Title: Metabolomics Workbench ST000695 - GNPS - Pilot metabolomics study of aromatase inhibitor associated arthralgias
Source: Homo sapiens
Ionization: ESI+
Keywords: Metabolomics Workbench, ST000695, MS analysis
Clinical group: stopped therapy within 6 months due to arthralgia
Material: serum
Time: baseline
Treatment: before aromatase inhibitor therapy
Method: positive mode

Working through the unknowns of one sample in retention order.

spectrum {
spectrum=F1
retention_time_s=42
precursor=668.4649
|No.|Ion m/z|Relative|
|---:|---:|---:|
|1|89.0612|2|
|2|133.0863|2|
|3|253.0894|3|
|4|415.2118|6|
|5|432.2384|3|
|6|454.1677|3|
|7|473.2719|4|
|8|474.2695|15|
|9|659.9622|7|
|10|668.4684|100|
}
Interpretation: No formula scored well. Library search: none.

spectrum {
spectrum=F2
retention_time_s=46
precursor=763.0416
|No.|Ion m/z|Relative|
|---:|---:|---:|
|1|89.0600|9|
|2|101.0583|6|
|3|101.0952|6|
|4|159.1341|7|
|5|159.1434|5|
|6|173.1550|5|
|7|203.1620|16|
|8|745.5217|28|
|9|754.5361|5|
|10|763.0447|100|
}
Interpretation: Fragments with one fitting formula: 173.1550 C10H21O2+, 89.0600 C4H9O2+. Commonly read as 89.0600 (polyethylene glycol unit), though other structures fit. No formula scored well. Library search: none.

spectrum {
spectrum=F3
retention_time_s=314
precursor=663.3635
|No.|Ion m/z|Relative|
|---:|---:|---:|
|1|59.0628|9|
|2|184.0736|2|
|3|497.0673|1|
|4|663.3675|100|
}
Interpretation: Ion formula probably C35H57N2O6P2+. Another ion of the same compound would help confirm this.

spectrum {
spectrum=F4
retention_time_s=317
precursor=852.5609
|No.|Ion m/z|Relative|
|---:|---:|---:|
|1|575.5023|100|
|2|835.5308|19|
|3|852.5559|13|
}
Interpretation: Likely formula C43H79O13P ([M+NH4]+, ion C43H83NO13P+). A better scan would help confirm this.
Peak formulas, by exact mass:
- m/z 852.5559 precursor
- m/z 835.5308 C43H80O13P+ (loss of NH3)
- m/z 575.5023 C37H67O4+

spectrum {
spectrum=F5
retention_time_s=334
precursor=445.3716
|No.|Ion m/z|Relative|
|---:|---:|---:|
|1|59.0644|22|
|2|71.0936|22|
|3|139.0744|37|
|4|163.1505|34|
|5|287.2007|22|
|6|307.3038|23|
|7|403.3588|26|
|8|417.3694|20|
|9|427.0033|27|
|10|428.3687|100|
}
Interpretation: No formula scored well. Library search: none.

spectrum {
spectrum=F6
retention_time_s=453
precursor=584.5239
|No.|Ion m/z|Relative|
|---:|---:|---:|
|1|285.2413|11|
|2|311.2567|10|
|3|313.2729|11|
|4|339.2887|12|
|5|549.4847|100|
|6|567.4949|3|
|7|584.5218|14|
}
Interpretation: Ion formula C35H70NO5+; adduct and structure open.

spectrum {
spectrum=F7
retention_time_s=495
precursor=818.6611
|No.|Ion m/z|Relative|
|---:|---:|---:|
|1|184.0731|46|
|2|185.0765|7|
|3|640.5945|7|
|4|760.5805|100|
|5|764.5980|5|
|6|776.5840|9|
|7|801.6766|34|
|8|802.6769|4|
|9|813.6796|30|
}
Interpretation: Ion formula probably C46H93NO8P+.

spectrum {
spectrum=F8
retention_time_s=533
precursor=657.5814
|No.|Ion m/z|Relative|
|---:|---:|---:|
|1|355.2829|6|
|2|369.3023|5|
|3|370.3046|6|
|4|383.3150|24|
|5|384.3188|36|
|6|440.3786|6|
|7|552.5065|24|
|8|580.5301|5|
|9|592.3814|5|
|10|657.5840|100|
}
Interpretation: Ion formula C39H78NO6+; adduct and structure open. The selected precursor is its M+1 isotope peak.

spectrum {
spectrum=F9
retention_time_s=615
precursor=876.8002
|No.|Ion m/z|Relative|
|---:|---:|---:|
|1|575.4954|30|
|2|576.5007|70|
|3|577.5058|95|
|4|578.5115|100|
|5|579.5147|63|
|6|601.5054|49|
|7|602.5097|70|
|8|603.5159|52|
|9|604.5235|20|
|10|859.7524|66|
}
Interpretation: No formula scored well. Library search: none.

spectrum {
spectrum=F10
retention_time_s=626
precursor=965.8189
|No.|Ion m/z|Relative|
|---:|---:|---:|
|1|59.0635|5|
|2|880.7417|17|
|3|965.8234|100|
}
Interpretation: Ion formula probably C61H109N2O6+. Another ion of the same compound would help confirm this.
Peak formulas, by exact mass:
- m/z 965.8234 precursor
- m/z 880.7417 C56H98NO6+ (loss of C5H11N)

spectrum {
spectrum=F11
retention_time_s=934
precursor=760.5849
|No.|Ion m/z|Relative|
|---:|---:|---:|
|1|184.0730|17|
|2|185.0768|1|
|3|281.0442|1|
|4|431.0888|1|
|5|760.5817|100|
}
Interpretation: Likely formula C42H82NO8P ([M+H]+, ion C42H83NO8P+).
Peak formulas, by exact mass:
- m/z 760.5817 precursor
- m/z 184.0730 C5H15NO4P+

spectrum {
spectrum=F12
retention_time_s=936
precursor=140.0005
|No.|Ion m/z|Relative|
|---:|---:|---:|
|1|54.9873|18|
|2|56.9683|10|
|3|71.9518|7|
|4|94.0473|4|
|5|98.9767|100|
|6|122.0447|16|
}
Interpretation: Reads as inorganic or metal-containing ion.
